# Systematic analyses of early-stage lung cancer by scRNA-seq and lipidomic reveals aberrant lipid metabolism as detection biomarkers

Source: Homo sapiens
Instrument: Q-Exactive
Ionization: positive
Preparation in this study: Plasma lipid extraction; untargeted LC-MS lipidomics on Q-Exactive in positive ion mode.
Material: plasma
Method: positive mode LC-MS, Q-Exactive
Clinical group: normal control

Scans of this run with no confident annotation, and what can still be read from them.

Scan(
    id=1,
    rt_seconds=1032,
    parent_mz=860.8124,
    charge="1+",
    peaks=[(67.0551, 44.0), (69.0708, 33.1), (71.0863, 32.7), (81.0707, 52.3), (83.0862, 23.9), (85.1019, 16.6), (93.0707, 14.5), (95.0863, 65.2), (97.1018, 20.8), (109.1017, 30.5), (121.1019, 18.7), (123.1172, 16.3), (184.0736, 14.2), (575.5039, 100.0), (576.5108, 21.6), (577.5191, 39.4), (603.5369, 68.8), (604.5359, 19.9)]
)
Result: Likely formula C55H102O5 ([M+NH4]+, ion C55H106NO5+).
Fragment ions: 67.0551: C5H7+; 69.0708: C5H9+; 71.0863: C5H11+; 81.0707: C6H9+; 83.0862: C6H11+; 85.1019: C6H13+; 93.0707: C7H9+; 95.0863: C7H11+; 97.1018: C7H13+; 109.1017: C8H13+; 121.1019: C9H13+; 123.1172: C9H15+; 575.5039: C37H67O4+; 576.5108: C37H68O4+•; 577.5191: C37H69O4+; 603.5369: C39H71O4+; 604.5359: C38H70NO4+

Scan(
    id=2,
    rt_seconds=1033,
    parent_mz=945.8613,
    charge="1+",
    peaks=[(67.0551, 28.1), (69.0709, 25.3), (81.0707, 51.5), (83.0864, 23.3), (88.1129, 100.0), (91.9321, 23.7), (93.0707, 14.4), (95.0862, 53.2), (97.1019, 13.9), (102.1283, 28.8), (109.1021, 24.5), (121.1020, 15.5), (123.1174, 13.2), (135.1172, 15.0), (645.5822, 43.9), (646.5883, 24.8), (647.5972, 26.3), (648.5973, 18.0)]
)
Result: The ion is C60H114NO6+. Class: Glycerolipids. What was isolated is the M+1 isotope of that ion.

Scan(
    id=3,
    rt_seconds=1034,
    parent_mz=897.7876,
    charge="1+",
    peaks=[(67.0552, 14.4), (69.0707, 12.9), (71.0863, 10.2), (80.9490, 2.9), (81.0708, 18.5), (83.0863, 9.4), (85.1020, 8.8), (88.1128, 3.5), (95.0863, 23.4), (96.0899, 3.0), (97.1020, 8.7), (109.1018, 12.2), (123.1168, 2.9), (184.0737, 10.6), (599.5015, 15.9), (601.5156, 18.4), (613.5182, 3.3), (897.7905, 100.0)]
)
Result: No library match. Formula: undetermined. Small ions: 109.1018 C8H13+, 97.1020 C7H13+, 95.0863 C7H11+, 88.1128 C5H14N+, 85.1020 C6H13+, 83.0863 C6H11+, 81.0708 C6H9+, 71.0863 C5H11+, 69.0707 C5H9+, 67.0552 C5H7+.

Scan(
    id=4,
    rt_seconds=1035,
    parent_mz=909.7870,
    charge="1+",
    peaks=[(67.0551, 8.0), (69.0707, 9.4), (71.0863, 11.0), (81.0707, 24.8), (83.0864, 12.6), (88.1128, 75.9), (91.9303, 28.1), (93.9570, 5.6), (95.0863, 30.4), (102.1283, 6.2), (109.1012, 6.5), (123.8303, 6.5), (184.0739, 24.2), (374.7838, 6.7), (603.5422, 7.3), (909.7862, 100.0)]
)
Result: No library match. Formula: undetermined. Small ions: 102.1283 C6H16N+, 95.0863 C7H11+, 88.1128 C5H14N+, 83.0864 C6H11+, 81.0707 C6H9+, 71.0863 C5H11+, 69.0707 C5H9+, 67.0551 C5H7+.

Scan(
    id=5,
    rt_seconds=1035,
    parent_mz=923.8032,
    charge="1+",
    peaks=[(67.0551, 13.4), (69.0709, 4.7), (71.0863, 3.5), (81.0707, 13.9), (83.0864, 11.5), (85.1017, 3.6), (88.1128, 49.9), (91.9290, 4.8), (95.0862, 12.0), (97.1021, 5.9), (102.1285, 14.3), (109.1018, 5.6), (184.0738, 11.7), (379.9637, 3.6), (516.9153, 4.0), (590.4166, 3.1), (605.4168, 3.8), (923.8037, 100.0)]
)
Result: Tentative composition C58H108NaO6+. Class: Glycerolipids. A better scan would help confirm this.
Fragment ions: 67.0551: C5H7+; 69.0709: C5H9+; 71.0863: C5H11+; 81.0707: C6H9+; 83.0864: C6H11+; 85.1017: C6H13+; 95.0862: C7H11+; 97.1021: C7H13+; 109.1018: C8H13+; 923.8037: C58H108NaO6+ precursor

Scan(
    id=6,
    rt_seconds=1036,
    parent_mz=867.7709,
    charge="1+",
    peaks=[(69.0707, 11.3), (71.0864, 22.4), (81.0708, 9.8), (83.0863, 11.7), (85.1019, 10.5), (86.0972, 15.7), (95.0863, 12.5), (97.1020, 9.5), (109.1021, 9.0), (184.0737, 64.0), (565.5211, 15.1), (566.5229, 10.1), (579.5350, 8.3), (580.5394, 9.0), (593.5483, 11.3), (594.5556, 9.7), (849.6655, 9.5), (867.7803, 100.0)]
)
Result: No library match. Formula: undetermined. Small ions: 109.1021 C8H13+, 97.1020 C7H13+, 95.0863 C7H11+, 86.0972 C5H12N+, 85.1019 C6H13+, 83.0863 C6H11+, 81.0708 C6H9+, 71.0864 C5H11+, 69.0707 C5H9+.

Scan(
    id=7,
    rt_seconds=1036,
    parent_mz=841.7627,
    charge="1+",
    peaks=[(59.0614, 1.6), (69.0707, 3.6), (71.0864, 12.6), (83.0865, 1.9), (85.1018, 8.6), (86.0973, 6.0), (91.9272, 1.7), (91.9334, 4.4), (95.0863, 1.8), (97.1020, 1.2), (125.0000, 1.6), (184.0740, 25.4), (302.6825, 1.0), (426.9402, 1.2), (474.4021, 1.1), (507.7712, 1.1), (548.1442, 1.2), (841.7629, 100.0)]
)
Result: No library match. Formula: undetermined. Small ions: 95.0863 C7H11+, 86.0973 C5H12N+, 85.1018 C6H13+, 83.0865 C6H11+, 71.0864 C5H11+, 69.0707 C5H9+, 59.0614 C2H7N2+.

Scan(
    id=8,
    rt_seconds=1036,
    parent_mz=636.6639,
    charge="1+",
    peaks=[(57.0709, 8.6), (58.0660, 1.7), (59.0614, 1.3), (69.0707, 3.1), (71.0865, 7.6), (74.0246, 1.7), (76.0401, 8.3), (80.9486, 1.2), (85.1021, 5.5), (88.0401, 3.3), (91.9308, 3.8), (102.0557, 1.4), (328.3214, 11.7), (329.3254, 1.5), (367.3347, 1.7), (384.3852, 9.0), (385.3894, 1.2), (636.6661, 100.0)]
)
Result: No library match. Formula candidates: C42H86NO2+ 0.77. Assuming C42H86NO2+: fragment formulas: 384.3852 C24H50NO2+, 328.3214 C20H42NO2+, 102.0557 C4H8NO2+, 88.0401 C3H6NO2+, 85.1021 C6H13+, 76.0401 C2H6NO2+, 74.0246 C2H4NO2+, 71.0865 C5H11+, 69.0707 C5H9+, 58.0660 C3H8N+, 57.0709 C4H9+.

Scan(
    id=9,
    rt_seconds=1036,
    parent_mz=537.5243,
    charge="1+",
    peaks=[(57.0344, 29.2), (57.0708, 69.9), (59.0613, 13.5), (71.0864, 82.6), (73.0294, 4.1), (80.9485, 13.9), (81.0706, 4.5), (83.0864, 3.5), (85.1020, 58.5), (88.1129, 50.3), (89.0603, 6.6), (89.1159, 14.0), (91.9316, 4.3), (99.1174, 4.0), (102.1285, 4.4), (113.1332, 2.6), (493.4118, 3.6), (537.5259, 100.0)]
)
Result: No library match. Formula: undetermined. Small ions: 102.1285 C6H16N+, 89.0603 C4H9O2+, 88.1129 C5H14N+, 85.1020 C6H13+, 81.0706 C6H9+, 71.0864 C5H11+, 59.0613 C2H7N2+, 57.0708 C4H9+, 57.0344 C3H5O+.

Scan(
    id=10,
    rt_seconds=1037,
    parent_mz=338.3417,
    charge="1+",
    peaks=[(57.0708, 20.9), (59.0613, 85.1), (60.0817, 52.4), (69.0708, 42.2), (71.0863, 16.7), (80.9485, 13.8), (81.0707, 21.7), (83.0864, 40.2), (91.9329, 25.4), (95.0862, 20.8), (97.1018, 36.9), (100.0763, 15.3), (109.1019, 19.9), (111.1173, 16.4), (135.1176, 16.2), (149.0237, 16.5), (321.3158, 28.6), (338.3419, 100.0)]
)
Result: Likely formula C22H43NO ([M+H]+, ion C22H44NO+).
Fragment ions: 57.0708: C4H9+; 60.0817: C3H10N+; 69.0708: C5H9+; 71.0863: C5H11+; 81.0707: C6H9+; 83.0864: C6H11+; 95.0862: C7H11+; 97.1018: C7H13+; 100.0763: C5H10NO+; 109.1019: C8H13+; 111.1173: C8H15+; 135.1176: C10H15+; 321.3158: C22H41O+ loss of NH3; 338.3419: C22H44NO+ precursor

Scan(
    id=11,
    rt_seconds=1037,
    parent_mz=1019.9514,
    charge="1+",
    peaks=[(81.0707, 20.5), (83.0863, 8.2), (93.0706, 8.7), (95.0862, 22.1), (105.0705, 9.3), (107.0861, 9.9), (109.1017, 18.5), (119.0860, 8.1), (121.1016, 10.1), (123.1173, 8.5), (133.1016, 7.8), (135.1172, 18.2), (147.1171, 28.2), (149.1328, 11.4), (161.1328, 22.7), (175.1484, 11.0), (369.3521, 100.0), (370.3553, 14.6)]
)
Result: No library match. Formula: undetermined. Small ions: 149.1328 C11H17+, 147.1171 C11H15+, 135.1172 C10H15+, 133.1016 C10H13+, 123.1173 C9H15+, 121.1016 C9H13+, 119.0860 C9H11+, 109.1017 C8H13+, 107.0861 C8H11+, 105.0705 C8H9+, 95.0862 C7H11+, 93.0706 C7H9+, 83.0863 C6H11+, 81.0707 C6H9+.

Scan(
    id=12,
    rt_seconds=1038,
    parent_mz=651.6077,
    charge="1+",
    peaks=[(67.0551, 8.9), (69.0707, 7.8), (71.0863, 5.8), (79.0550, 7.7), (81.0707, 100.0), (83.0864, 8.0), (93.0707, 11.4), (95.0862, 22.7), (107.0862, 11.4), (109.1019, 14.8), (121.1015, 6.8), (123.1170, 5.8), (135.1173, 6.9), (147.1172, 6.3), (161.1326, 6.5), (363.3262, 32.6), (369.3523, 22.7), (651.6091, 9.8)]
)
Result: Tentatively the lipid CE 18:1 (C45H78O2, [M+H]+).
Fragment ions: 67.0551: C5H7+; 69.0707: C5H9+; 71.0863: C5H11+; 79.0550: C6H7+; 81.0707: C6H9+; 83.0864: C6H11+; 93.0707: C7H9+; 95.0862: C7H11+; 107.0862: C8H11+; 109.1019: C8H13+; 121.1015: C9H13+; 123.1170: C9H15+; 135.1173: C10H15+; 147.1172: C11H15+; 161.1326: C12H17+; 363.3262: C24H43O2+; 369.3523: C27H45+; 651.6091: C45H79O2+ precursor

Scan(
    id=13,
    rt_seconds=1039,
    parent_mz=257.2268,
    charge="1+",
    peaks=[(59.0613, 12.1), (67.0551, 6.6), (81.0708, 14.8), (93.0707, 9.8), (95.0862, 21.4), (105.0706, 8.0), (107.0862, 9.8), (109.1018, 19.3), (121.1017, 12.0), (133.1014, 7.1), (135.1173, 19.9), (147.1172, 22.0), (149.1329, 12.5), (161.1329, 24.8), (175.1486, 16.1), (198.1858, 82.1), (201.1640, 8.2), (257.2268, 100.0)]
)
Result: The ion is C19H29+.
Ranked candidates: CC12C=CCC1C1CC=C3CCCCC3(C)C1CC2 as [M+H]+ 0.21; Androstenol, CC12C=CCC1C1CCC3CC(O)CCC3(C)C1CC2 as [M+H-H2O]+ 0.07; Androstane-3,17-diol, CC12CCC3C(CCC4CC(O)CCC43C)C1CCC2O as [M+H-2H2O]+ 0.06; CC12CCCC=C1CCC1C2CCC2(C)C(O)CCC12 as [M+H-H2O]+ 0.04; none of these 0.62
Fragment ions: 67.0551: C5H7+; 81.0708: C6H9+; 93.0707: C7H9+; 95.0862: C7H11+; 105.0706: C8H9+; 107.0862: C8H11+; 109.1018: C8H13+; 121.1017: C9H13+; 133.1014: C10H13+; 135.1173: C10H15+; 147.1172: C11H15+; 149.1329: C11H17+; 161.1329: C12H17+ loss of C7H12; 175.1486: C13H19+ loss of C6H10; 201.1640: C15H21+ loss of C4H8; 257.2268: C19H29+ precursor

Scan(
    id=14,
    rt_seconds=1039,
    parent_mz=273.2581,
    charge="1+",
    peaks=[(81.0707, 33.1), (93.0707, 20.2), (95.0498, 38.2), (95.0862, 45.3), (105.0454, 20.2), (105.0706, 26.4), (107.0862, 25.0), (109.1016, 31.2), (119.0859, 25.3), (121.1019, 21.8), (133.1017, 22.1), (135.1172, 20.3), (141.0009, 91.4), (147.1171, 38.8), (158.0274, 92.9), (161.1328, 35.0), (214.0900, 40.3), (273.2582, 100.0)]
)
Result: Tentative composition C20H33+.
Fragment ions: 81.0707: C6H9+; 93.0707: C7H9+; 95.0862: C7H11+; 105.0706: C8H9+; 107.0862: C8H11+; 109.1016: C8H13+; 119.0859: C9H11+; 121.1019: C9H13+; 133.1017: C10H13+; 135.1172: C10H15+; 147.1171: C11H15+; 161.1328: C12H17+; 273.2582: C20H33+ precursor

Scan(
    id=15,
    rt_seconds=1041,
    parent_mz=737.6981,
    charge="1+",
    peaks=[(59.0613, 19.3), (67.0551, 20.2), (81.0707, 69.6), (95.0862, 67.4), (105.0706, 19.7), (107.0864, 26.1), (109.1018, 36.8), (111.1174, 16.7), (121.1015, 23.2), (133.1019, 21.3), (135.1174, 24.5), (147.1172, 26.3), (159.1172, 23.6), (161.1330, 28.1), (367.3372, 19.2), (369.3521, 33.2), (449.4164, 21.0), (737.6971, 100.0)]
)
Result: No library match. Formula: undetermined. Small ions: 161.1330 C12H17+, 159.1172 C12H15+, 147.1172 C11H15+, 135.1174 C10H15+, 133.1019 C10H13+, 121.1015 C9H13+, 111.1174 C8H15+, 109.1018 C8H13+, 107.0864 C8H11+, 105.0706 C8H9+, 95.0862 C7H11+, 81.0707 C6H9+, 67.0551 C5H7+, 59.0613 C2H7N2+.

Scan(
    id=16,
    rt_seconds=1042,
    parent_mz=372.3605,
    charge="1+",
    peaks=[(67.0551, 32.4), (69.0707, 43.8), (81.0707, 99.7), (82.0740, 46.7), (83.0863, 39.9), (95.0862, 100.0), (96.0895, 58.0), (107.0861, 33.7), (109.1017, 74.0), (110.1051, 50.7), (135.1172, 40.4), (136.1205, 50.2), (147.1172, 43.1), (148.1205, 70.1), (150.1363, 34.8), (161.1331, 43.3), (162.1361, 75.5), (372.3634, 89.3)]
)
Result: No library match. Formula: undetermined. Small ions: 161.1331 C12H17+, 147.1172 C11H15+, 135.1172 C10H15+, 109.1017 C8H13+, 107.0861 C8H11+, 95.0862 C7H11+, 83.0863 C6H11+, 81.0707 C6H9+, 69.0707 C5H9+, 67.0551 C5H7+.

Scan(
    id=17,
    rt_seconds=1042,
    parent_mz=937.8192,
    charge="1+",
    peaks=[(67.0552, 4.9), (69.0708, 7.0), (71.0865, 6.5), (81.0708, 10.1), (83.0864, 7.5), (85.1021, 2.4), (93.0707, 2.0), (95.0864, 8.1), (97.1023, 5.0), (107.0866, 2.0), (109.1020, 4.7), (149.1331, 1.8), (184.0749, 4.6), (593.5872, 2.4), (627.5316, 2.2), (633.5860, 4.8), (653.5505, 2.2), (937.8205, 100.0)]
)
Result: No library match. Formula: undetermined. Small ions: 149.1331 C11H17+, 109.1020 C8H13+, 107.0866 C8H11+, 97.1023 C7H13+, 95.0864 C7H11+, 93.0707 C7H9+, 85.1021 C6H13+, 83.0864 C6H11+, 81.0708 C6H9+, 71.0865 C5H11+, 69.0708 C5H9+, 67.0552 C5H7+.

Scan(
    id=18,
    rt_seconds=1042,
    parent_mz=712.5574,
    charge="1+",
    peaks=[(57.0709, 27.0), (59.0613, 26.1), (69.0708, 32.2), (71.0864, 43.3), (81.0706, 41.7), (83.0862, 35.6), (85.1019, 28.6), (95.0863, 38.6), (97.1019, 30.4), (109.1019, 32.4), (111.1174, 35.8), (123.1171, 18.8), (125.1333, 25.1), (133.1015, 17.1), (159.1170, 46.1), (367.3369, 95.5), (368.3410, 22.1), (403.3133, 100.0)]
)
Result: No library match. Formula: undetermined. Small ions: 133.1015 C10H13+, 125.1333 C9H17+, 123.1171 C9H15+, 111.1174 C8H15+, 109.1019 C8H13+, 97.1019 C7H13+, 95.0863 C7H11+, 85.1019 C6H13+, 83.0862 C6H11+, 81.0706 C6H9+, 71.0864 C5H11+, 69.0708 C5H9+, 59.0613 C2H7N2+, 57.0709 C4H9+.

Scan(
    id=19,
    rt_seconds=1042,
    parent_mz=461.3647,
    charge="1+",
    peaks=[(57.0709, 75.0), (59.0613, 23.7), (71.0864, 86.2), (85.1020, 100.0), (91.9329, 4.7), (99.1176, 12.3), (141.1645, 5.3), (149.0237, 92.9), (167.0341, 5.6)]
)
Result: [M+H]+ of C29H48O4; a weak lead is CC(C)CCCCCCCCOC(=O)c1ccccc1C(=O)OCCCCCCCC(C)C or something close to it. Class: Benzene and substituted derivatives.
Ranked candidates for C29H48O4 [M+H]+: CC(C)CCCCCCCCOC(=O)c1ccccc1C(=O)OCCCCCCCC(C)C 0.08; 1-O-decyl 2-O-undecyl benzene-1,2-dicarboxylate, CCCCCCCCCCCOC(=O)c1ccccc1C(=O)OCCCCCCCCCC 0.08; CC(C)CCCCCCCCCCOC(=O)c1ccccc1C(=O)OCCCCCC(C)C 0.05; 1-O-decyl 2-O-(9-methyldecyl) benzene-1,2-dicarboxylate, CCCCCCCCCCOC(=O)c1ccccc1C(=O)OCCCCCCCCC(C)C 0.04; 2-O-(8-methylnonyl) 1-O-undecyl benzene-1,2-dicarboxylate, CCCCCCCCCCCOC(=O)c1ccccc1C(=O)OCCCCCCCC(C)C 0.03; none of these 0.72
Fragment ions: 57.0709: C4H9+; 71.0864: C5H11+; 85.1020: C6H13+; 99.1176: C7H15+; 141.1645: C10H21+; 149.0237: C8H5O3+; 167.0341: C8H7O4+

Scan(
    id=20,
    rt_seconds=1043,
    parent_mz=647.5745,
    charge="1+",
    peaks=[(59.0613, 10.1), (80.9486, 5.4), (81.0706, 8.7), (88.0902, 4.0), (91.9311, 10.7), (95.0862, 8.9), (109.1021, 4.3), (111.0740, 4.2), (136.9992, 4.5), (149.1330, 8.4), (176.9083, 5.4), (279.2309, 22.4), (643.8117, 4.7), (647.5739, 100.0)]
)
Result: [M+Na]+ of C43H76O2; probably Cholesteryl palmitate, CCCCCCCCCCCCCCCC(=O)OC1CCC2(C)C(=CCC3C2CCC2(C)C(C(C)CCCC(C)C)CCC32)C1 or a near isomer. Class: Steroids and steroid derivatives. A better scan would help confirm this.
Ranked candidates for C43H76O2 [M+Na]+: Cholesteryl palmitate, CCCCCCCCCCCCCCCC(=O)OC1CCC2(C)C(=CCC3C2CCC2(C)C(C(C)CCCC(C)C)CCC32)C1 0.41; CCCCCCCCCCCCCCCC(=O)OC=C(C)CCCC(C)C1CCC2C3CCC4CCCCC4(C)C3CCC12C 0.08; CCCCCCCCCCCCCCCC(=O)OCC12CCCCC1=CCC1C2CCC2(C)C(C(C)CCCC(C)C)CCC12 0.04; none of these 0.47
Fragment ions: 81.0706: C6H9+; 95.0862: C7H11+; 109.1021: C8H13+; 149.1330: C11H17+; 279.2309: C16H32NaO2+; 647.5739: C43H76NaO2+ precursor

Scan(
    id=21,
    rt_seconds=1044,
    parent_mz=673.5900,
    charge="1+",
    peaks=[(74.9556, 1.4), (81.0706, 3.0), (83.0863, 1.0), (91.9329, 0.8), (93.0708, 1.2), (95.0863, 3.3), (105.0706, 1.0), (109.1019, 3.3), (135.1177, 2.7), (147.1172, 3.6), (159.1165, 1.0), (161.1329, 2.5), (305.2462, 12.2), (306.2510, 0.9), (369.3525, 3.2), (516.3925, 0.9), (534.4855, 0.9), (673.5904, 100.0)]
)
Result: Likely formula C45H78O2 ([M+Na]+, ion C45H78NaO2+). Class: Steroids and steroid derivatives.
Fragment ions: 81.0706: C6H9+; 83.0863: C6H11+; 93.0708: C7H9+; 95.0863: C7H11+; 105.0706: C8H9+; 109.1019: C8H13+; 135.1177: C10H15+; 147.1172: C11H15+; 161.1329: C12H17+; 305.2462: C18H34NaO2+; 673.5904: C45H78NaO2+ precursor

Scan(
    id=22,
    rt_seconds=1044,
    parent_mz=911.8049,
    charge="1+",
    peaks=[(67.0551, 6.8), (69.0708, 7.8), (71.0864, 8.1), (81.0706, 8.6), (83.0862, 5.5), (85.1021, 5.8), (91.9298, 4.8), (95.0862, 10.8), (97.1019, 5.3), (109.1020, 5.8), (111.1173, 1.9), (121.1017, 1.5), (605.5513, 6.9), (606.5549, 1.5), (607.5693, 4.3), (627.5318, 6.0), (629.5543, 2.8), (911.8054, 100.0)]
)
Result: Likely formula C57H108O6 ([M+Na]+, ion C57H108NaO6+). Class: Glycerolipids.
Fragment ions: 67.0551: C5H7+; 69.0708: C5H9+; 71.0864: C5H11+; 81.0706: C6H9+; 83.0862: C6H11+; 85.1021: C6H13+; 95.0862: C7H11+; 97.1019: C7H13+; 109.1020: C8H13+; 111.1173: C8H15+; 121.1017: C9H13+; 627.5318: C39H72NaO4+; 911.8054: C57H108NaO6+ precursor

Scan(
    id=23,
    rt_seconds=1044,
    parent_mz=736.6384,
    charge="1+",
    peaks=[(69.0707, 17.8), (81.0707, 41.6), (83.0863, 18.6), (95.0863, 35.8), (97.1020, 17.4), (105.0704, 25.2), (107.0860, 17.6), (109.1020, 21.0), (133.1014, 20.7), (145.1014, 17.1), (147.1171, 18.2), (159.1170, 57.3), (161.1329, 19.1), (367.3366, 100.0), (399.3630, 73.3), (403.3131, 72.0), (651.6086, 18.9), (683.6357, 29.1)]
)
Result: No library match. Formula: undetermined. Small ions: 161.1329 C12H17+, 147.1171 C11H15+, 145.1014 C11H13+, 133.1014 C10H13+, 109.1020 C8H13+, 107.0860 C8H11+, 105.0704 C8H9+, 97.1020 C7H13+, 95.0863 C7H11+, 83.0863 C6H11+, 81.0707 C6H9+, 69.0707 C5H9+.

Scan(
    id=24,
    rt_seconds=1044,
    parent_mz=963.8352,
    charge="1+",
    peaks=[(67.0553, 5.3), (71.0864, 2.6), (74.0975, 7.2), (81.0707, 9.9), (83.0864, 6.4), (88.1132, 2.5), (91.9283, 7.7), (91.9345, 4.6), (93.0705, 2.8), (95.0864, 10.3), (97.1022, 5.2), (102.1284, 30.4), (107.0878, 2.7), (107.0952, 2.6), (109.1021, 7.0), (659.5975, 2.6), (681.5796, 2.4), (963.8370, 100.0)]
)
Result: Tentative composition C61H112NaO6+.

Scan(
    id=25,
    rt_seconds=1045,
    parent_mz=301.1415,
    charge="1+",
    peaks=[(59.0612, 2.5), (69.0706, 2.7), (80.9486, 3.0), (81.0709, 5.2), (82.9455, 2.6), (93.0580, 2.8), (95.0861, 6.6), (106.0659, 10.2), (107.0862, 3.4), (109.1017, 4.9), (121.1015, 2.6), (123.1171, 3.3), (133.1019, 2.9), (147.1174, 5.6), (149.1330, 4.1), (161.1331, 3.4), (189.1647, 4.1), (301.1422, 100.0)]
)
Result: Tentative composition C16H22NaO4+. A better scan would help confirm this.
Fragment ions: 69.0706: C5H9+; 81.0709: C6H9+; 95.0861: C7H11+; 107.0862: C8H11+; 109.1017: C8H13+; 121.1015: C9H13+; 123.1171: C9H15+; 133.1019: C10H13+; 147.1174: C11H15+; 149.1330: C11H17+; 161.1331: C12H17+; 189.1647: C14H21+; 301.1422: C16H22NaO4+ precursor
